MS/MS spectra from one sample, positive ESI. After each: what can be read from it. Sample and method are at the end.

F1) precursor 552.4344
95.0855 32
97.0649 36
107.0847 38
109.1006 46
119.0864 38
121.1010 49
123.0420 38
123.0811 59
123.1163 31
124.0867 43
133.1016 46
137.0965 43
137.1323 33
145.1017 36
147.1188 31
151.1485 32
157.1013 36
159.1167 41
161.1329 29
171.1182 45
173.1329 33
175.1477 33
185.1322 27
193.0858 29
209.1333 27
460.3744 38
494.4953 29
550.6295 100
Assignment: Small ions: 159.1167 C12H15+, 151.1485 C11H19+, 137.1323 C10H17+. No confident formula. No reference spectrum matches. tR 11.1 min.

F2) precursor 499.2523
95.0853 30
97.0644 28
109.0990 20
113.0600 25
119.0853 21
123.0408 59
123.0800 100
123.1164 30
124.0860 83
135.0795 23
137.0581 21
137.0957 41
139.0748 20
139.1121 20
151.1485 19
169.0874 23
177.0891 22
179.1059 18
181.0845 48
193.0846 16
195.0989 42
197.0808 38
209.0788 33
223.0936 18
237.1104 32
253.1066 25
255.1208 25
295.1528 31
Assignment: Ion formula probably C23H40NaO10+. Confidence 0.56. tR 11.1 min.
Peak assignments: 179.1059: C11H15O2+ | 151.1485: C11H19+ | 139.1121: C9H15O+ | 139.0748: C8H11O2+ | 137.0957: C9H13O+ | 135.0795: C9H11O+ | 123.1164: C9H15+ | 119.0853: C9H11+ | 113.0600: C6H9O2+ | 97.0644: C6H9O+ | 95.0853: C7H11+

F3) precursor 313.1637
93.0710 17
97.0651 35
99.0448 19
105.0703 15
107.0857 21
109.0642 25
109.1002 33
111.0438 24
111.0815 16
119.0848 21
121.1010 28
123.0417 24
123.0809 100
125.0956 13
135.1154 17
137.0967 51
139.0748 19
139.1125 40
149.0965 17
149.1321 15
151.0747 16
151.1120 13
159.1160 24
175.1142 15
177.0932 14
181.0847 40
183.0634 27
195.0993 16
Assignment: Neutral losses: C6H10O5 to 151.1120. Formula candidates: C16H25O6+ (95% of fragment height). If right, neutral C16H24O6, [M+H]+. Under C16H25O6+: assigned ions: 183.0634 C9H11O4+, 159.1160 C12H15+, 151.1120 C10H15O+, 151.0747 C9H11O2+, 149.1321 C11H17+, 149.0965 C10H13O+, 139.1125 C9H15O+, 139.0748 C8H11O2+, 137.0967 C9H13O+, 135.1154 C10H15+, 125.0956 C8H13O+, 121.1010 C9H13+, 119.0848 C9H11+, 111.0815 C7H11O+, 111.0438 C6H7O2+, 109.1002 C8H13+, 109.0642 C7H9O+, 107.0857 C8H11+, 105.0703 C8H9+, 99.0448 C5H7O2+, 97.0651 C6H9O+, 93.0710 C7H9+. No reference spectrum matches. tR 11.2 min.

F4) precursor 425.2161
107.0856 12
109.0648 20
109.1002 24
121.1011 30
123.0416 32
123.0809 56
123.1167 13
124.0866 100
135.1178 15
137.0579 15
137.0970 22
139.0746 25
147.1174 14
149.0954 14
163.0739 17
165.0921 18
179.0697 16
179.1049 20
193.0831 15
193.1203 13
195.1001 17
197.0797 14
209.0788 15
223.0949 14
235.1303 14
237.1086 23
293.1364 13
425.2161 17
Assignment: Ion C20H34NaO8+, likely [M+Na]+ of C20H34O8; structure open. This scan alone may not settle the call. Confidence 0.80. tR 11.2 min.
Peak assignments: 425.2161: C20H34NaO8+ precursor | 293.1364: C14H22NaO5+ | 179.0697: C10H11O3+ | 165.0921: C10H13O2+ | 149.0954: C10H13O+ | 147.1174: C11H15+ | 139.0746: C8H11O2+ | 137.0970: C9H13O+ | 135.1178: C10H15+ | 123.1167: C9H15+ | 121.1011: C9H13+ | 109.0648: C7H9O+ | 107.0856: C8H11+

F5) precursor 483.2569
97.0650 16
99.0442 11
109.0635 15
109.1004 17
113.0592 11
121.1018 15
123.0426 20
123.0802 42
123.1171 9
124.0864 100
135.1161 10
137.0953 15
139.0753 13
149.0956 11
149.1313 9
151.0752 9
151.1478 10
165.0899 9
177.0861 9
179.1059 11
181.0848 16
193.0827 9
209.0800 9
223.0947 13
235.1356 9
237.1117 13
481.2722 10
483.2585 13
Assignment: Small ions: 123.1171 C9H15+, 121.1018 C9H13+. Formula candidates: C25H39O9+ (92% of fragment height). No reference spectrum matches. tR 11.3 min.

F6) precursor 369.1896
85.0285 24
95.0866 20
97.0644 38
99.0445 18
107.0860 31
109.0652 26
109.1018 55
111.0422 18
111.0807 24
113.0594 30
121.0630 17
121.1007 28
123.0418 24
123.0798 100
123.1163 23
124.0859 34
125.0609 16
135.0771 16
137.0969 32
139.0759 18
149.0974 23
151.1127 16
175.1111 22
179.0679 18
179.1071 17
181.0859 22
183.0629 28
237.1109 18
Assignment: Ion formula probably C17H30NaO7+. Another ion of the same compound would help confirm this. Confidence 0.66. tR 11.3 min.
Peak assignments: 179.1071: C11H15O2+ | 175.1111: C12H15O+ | 151.1127: C10H15O+ | 139.0759: C8H11O2+ | 137.0969: C9H13O+ | 135.0771: C7H12NaO+ | 125.0609: C7H9O2+ | 123.1163: C9H15+ | 121.1007: C9H13+ | 113.0594: C6H9O2+ | 111.0807: C7H11O+ | 109.1018: C8H13+ | 109.0652: C7H9O+ | 107.0860: C8H11+ | 99.0445: C5H7O2+ | 97.0644: C6H9O+ | 95.0866: C7H11+ | 85.0285: C4H5O2+

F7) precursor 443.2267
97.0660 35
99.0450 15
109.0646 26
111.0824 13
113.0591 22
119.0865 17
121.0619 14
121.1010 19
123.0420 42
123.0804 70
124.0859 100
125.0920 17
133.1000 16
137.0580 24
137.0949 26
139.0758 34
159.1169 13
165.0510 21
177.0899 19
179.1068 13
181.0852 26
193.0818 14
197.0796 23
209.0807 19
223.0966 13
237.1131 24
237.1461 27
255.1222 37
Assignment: Ion formula probably C20H36NaO9+. Another ion of the same compound would help confirm this. Confidence 0.63. tR 11.4 min.
Peak assignments: 223.0966: C12H15O4+ | 193.0818: C9H14NaO3+ | 179.1068: C11H15O2+ | 165.0510: C7H10NaO3+ | 159.1169: C12H15+ | 139.0758: C8H11O2+ | 121.1010: C9H13+ | 121.0619: C6H10NaO+ | 119.0865: C9H11+ | 113.0591: C6H9O2+ | 109.0646: C7H9O+ | 99.0450: C5H7O2+ | 97.0660: C6H9O+

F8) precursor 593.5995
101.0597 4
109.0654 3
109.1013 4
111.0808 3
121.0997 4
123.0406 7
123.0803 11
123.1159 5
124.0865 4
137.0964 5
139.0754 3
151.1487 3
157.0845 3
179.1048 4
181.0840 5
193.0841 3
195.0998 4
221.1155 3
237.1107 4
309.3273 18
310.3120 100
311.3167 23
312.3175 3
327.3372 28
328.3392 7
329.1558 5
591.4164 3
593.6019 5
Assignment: Likely CCCCCCCCCCCCCCCCCC(=O)NCCNC(=O)CCCCCCCCCCCCCCCCC or a close isomer (C38H76N2O2, [M+H]+). Confidence 0.71. tR 11.4 min.
Possible structures for C38H76N2O2 [M+H]+ (probability): 71% CCCCCCCCCCCCCCCCCC(=O)NCCNC(=O)CCCCCCCCCCCCCCCCC | 29% not listed
Peak assignments: 593.6019: C38H77N2O2+ precursor | 327.3372: C20H43N2O+ | 310.3120: C20H40NO+ | 309.3273: C20H41N2+ | 137.0964: C9H13O+ | 123.1159: C9H15+ | 109.1013: C8H13+

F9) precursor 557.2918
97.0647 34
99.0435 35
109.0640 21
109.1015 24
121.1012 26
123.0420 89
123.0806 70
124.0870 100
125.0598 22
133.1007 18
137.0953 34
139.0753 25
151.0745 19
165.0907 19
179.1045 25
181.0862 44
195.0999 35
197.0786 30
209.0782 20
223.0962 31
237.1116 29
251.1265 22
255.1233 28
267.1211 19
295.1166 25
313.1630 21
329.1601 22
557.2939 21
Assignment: Small ions: 121.1012 C9H13+, 109.1015 C8H13+. Formula candidates: C35H41O6+ (96% of fragment height); C28H45O11+ (100% of fragment height). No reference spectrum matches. tR 11.5 min.

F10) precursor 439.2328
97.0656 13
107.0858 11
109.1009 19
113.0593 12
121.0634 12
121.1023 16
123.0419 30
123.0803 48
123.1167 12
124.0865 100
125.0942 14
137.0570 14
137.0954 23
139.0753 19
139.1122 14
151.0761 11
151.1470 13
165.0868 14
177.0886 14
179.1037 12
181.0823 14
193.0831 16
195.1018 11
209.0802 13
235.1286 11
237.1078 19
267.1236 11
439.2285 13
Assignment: Small ions: 121.1023 C9H13+, 107.0858 C8H11+. Formula candidates: C24H31N4O4+ (100% of fragment height); C21H36NaO8+ (100% of fragment height). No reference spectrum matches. tR 11.5 min.

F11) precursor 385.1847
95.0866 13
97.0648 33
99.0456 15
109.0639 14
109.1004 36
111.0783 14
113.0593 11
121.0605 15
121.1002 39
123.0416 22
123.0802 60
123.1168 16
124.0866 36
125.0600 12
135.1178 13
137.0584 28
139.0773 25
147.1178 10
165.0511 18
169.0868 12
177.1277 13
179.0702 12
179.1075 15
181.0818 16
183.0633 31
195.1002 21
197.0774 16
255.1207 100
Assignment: Small ions: 135.1178 C10H15+, 123.1168 C9H15+, 95.0866 C7H11+. Formula candidates: C17H30NaO8+ (91% of fragment height). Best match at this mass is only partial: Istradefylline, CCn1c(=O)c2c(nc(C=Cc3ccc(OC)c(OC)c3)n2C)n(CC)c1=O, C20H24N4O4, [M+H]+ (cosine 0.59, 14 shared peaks). tR 11.6 min.

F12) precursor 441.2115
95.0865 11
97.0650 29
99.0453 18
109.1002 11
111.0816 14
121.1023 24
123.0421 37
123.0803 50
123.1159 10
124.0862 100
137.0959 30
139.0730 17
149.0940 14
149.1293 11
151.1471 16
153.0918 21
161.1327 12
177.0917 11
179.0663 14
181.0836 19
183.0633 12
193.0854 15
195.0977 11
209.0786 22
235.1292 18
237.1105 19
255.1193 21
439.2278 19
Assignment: Small ions: 121.1023 C9H13+, 111.0816 C7H11O+, 99.0453 C5H7O2+, 95.0865 C7H11+. No confident formula. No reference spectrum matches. tR 11.6 min.

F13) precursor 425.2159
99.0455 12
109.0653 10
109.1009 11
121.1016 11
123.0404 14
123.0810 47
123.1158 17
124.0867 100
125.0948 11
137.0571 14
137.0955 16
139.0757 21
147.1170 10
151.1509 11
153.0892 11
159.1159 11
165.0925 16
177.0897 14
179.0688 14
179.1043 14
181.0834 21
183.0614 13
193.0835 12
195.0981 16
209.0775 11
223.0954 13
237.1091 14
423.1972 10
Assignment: Ion C20H34NaO8+, likely [M+Na]+ of C20H34O8; structure open. This scan alone may not settle the call. Confidence 0.72. tR 11.7 min.
Peak assignments: 183.0614: C7H12NaO4+ | 159.1159: C12H15+ | 147.1170: C11H15+ | 139.0757: C8H11O2+ | 137.0955: C9H13O+ | 121.1016: C9H13+ | 109.1009: C8H13+ | 109.0653: C7H9O+

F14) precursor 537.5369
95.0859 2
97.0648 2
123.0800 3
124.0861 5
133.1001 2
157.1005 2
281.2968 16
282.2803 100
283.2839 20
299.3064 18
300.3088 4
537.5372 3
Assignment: [M+H]+ of C34H68N2O2; a weak lead is N-[2-(hexadecanoylamino)ethyl]hexadecanamide, CCCCCCCCCCCCCCCC(=O)NCCNC(=O)CCCCCCCCCCCCCCC or something close to it. Confidence 0.66. tR 11.7 min.
Possible structures for C34H68N2O2 [M+H]+ (probability): 66% N-[2-(hexadecanoylamino)ethyl]hexadecanamide, CCCCCCCCCCCCCCCC(=O)NCCNC(=O)CCCCCCCCCCCCCCC | 34% not listed
Peak assignments: 537.5372: C34H69N2O2+ precursor | 299.3064: C18H39N2O+ | 282.2803: C18H36NO+ | 281.2968: C18H37N2+

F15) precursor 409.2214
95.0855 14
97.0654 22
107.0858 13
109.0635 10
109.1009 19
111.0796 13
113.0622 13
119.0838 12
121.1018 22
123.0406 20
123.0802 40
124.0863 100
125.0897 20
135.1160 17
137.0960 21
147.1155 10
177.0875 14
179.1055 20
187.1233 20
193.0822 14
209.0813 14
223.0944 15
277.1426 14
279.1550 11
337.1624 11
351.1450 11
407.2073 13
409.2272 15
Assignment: Small ions: 121.1018 C9H13+, 107.0858 C8H11+. No confident formula. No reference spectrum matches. tR 11.8 min.

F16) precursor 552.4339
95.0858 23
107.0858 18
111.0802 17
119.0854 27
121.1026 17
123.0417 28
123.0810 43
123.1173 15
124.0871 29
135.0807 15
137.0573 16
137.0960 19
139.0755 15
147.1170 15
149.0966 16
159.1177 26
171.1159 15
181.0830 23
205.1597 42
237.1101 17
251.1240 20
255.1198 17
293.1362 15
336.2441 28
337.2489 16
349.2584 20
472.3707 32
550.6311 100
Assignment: Small ions: 123.1173 C9H15+, 107.0858 C8H11+, 95.0858 C7H11+. No confident formula. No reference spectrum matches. tR 11.9 min.

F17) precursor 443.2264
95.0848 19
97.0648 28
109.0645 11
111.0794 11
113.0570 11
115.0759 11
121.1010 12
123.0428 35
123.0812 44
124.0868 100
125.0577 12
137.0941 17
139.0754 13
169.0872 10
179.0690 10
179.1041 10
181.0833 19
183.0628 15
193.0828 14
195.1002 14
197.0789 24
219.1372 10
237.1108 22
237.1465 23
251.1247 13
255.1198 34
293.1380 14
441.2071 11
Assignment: Ion formula probably C20H36NaO9+. Another ion of the same compound would help confirm this. Confidence 0.74. tR 11.9 min.
Peak assignments: 293.1380: C14H22NaO5+ | 251.1247: C12H20NaO4+ | 193.0828: C9H14NaO3+ | 169.0872: C9H13O3+ | 139.0754: C8H11O2+ | 121.1010: C9H13+ | 115.0759: C6H11O2+ | 113.0570: C4H10NaO2+ | 109.0645: C7H9O+ | 97.0648: C6H9O+ | 95.0848: C7H11+

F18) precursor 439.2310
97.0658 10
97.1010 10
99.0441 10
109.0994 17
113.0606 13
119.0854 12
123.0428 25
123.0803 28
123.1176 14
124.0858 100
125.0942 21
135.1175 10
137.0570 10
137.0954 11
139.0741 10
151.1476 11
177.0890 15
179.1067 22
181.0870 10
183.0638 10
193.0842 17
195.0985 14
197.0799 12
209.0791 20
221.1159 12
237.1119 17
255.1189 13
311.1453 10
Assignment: Small ions: 135.1175 C10H15+, 123.1176 C9H15+, 97.1010 C7H13+. Formula candidates: C21H36NaO8+ (100% of fragment height). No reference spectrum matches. tR 12.0 min.

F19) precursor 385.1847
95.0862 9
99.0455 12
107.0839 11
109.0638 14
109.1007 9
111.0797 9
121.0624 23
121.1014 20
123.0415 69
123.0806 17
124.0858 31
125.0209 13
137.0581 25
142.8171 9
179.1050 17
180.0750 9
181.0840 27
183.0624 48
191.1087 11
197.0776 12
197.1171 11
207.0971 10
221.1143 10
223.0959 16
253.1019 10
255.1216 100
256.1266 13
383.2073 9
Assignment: Small ions: 121.1014 C9H13+, 95.0862 C7H11+. No confident formula. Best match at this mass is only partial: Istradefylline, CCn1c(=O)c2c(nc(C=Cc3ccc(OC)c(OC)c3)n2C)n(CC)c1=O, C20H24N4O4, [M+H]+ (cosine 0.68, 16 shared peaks). tR 12.1 min.

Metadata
Species named by the depositors: Homo sapiens
Instrument: maXis
Method: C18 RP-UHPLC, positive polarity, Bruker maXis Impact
Extract: ethanol
Data set: CIAO C18-LC-MS/MS Positive Polarity
Tags: fecal, plasma, food
MassIVE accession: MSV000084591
